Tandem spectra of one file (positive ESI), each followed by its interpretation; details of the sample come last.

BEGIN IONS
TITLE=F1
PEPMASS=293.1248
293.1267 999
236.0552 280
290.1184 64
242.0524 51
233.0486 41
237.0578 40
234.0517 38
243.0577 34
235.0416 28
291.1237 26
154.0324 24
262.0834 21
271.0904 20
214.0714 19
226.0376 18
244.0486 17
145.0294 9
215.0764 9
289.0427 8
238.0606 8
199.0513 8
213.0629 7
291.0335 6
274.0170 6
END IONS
[M+Na]+ of C16H18N2O2, probably Quinolactacin A, CCC(C)C1N=C(O)c2c1n(C)c1ccccc1c2=O. Another ion of the same compound would help confirm this. (p = 0.83). RT = 815 s.
Peak formulas, by exact mass: 234.0517 C13H9NNaO2+ (loss of C3H9N); 262.0834 C15H13NNaO2+ (loss of CH5N); 293.1267 C16H18N2NaO2+ (precursor)

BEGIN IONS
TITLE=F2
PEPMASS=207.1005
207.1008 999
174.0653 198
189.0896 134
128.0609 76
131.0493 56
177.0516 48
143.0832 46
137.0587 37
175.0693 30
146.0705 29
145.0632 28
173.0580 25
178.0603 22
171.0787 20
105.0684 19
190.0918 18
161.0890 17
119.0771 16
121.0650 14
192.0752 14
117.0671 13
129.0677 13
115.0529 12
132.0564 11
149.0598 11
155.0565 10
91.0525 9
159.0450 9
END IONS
Mass differences fit H2O to 189.0896, 2 H2O to 171.0787, CH2O2 + H2O to 143.0832. RT = 831 s

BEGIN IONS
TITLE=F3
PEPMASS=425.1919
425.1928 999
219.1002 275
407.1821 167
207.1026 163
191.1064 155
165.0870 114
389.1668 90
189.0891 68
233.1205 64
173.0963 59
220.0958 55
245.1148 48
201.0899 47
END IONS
Mass differences fit H2O to 407.1821. RT = 1037 s

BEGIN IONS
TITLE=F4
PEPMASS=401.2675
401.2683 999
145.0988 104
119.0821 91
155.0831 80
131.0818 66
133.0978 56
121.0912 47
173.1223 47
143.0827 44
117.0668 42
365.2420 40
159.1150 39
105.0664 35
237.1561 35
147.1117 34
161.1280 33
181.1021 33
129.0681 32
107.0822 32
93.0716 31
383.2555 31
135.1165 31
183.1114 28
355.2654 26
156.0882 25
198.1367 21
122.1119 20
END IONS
Ion formula probably C25H37O4+. RT = 922 s

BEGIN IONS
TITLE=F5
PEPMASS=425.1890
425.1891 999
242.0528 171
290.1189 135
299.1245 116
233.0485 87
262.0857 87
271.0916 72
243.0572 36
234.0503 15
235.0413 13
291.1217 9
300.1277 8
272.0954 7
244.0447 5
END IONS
Candidate ion formulas, none certain: C24H29N2O3S+, score 0.25. RT = 816 s

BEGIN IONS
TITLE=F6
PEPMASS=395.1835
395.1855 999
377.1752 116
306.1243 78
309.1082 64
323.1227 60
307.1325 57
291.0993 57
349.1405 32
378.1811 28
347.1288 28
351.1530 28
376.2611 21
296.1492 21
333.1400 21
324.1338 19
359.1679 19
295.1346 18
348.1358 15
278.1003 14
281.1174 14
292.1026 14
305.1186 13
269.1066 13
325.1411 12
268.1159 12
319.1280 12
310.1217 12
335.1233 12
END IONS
Mass differences fit H2O to 377.1752, C2H6O to 349.1405. RT = 999 s

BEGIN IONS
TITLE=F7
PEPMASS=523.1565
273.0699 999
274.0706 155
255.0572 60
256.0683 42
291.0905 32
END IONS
Candidate ion formulas, none certain: C23H27N2O12+, score 0.21. RT = 973 s

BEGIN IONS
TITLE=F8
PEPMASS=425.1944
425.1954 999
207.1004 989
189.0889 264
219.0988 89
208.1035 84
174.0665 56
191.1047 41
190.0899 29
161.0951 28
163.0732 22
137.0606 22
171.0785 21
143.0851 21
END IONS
Unassigned. RT = 1084 s

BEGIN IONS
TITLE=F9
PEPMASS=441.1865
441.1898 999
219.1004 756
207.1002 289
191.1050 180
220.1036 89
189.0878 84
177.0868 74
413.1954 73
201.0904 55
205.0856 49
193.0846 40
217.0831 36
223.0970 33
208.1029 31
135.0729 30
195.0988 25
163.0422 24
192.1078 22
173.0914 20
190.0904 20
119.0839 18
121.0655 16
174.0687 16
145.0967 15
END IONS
C25H29O7+; most likely C25H28O7 as [M+H]+. No structure assigned. (p = 0.84). RT = 1073 s.
Chance of each structure for C25H28O7 [M+H]+: Dicitrinone G, CC1=C2C(=COC(C)C2C)C(=O)C(Cc2c(O)c(C)c3c(c2O)C(=O)OC(C)C3C)=C1O, p=18%; CC1=C2C(=COC(C)C2C)C(=O)C(CC2=C(O)C3(C)OC34C(=COC(C)C4C)C2=O)=C1O (in silico), p=3%; not listed, p=79%
Peak formulas, by exact mass: 191.1050 C12H15O2+; 193.0846 C11H13O3+; 201.0904 C13H13O2+; 205.0856 C12H13O3+; 207.1002 C12H15O3+; 219.1004 C13H15O3+; 223.0970 C12H15O4+; 413.1954 C24H29O6+ (loss of CO); 441.1898 C25H29O7+ (precursor)

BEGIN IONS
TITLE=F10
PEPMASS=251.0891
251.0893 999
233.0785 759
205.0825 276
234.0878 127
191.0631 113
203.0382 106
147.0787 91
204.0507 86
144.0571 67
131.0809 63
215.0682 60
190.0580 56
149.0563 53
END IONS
Candidate ion formulas, none certain: C11H16NaO5+, score 0.11. Mass differences fit H2O to 233.0785, CH2O2 to 205.0825. RT = 1056 s

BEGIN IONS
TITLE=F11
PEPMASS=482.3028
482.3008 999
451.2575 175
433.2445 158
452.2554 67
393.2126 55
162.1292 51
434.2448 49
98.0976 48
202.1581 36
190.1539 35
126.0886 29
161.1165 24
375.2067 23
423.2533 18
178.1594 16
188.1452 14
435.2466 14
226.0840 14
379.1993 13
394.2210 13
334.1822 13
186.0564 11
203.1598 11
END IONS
Ion formula probably C28H40N3O4+. (p = 0.58). RT = 926 s.
Chance of each structure for C28H39N3O4 [M+H]+: Citrinadin B, CNC12CN3C(C)CCCC3CC1(O)C(C)(C)C1(C2)C(=O)Nc2c(C(=O)C3OC3(C)C)cccc21, p=34%; not listed, p=66%
Peak formulas, by exact mass: 98.0976 C6H12N+; 161.1165 C8H17O3+; 162.1292 C11H16N+; 178.1594 C12H20N+; 186.0564 C11H8NO2+; 188.1452 C13H18N+; 190.1539 C8H20N3O2+; 202.1581 C14H20N+; 226.0840 C9H12N3O4+; 334.1822 C22H24NO2+ (loss of C6H16N2O2); 379.1993 C23H27N2O3+ (loss of C5H13NO); 423.2533 C27H35O4+ (loss of CH5N3); 434.2448 C26H32N3O3+ (loss of C2H8O); 451.2575 C27H35N2O4+ (loss of CH5N); 452.2554 C26H34N3O4+ (loss of C2H6); 482.3008 C28H40N3O4+ (precursor)

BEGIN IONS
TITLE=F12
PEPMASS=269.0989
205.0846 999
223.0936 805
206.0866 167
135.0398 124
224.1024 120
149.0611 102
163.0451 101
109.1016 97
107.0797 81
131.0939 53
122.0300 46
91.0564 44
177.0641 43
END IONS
Mass differences fit CH2O2 to 223.0936, CH2O2 + H2O to 205.0846. Low-mass fragments fit 109.1016 C8H13+. RT = 935 s

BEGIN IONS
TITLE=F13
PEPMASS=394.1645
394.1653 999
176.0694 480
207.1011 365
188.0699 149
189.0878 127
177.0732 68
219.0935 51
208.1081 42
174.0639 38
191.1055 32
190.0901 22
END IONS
[M+H]+ of C23H23NO5; best candidate, uncertain: CC1=C2C(=COC(C)C2C)C(=O)C(Cc2c(O)c3ccccc3n(C)c2=O)=C1O. (p = 0.50). RT = 1084 s.
Chance of each structure for C23H23NO5 [M+H]+: CC1=C2C(=COC(C)C2C)C(=O)C(Cc2c(O)c3ccccc3n(C)c2=O)=C1O, p=50%; not listed, p=50%
Peak formulas, by exact mass: 176.0694 C10H10NO2+; 188.0699 C11H10NO2+; 191.1055 C12H15O2+; 207.1011 C12H15O3+ (loss of C11H9NO2); 394.1653 C23H24NO5+ (precursor)

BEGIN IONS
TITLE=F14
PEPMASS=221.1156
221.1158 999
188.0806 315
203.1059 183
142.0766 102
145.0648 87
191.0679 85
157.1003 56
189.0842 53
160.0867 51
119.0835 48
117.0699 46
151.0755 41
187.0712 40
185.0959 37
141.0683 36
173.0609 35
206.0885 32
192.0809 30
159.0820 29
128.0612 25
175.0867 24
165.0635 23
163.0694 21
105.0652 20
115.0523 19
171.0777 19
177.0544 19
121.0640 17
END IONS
Ion formula probably C13H17O3+. This spectrum alone may not be enough to confirm it. RT = 896 s

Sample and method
The study covers: Eurotium cristatum, Cladosporium tenuissimum, Penicillium sp., Penicillium oxalicum
Medium: potato dextrose agar
Treatment: EGCG bioconversion by fungus
Data set: 15 fungal isolates bioconversion EGCG
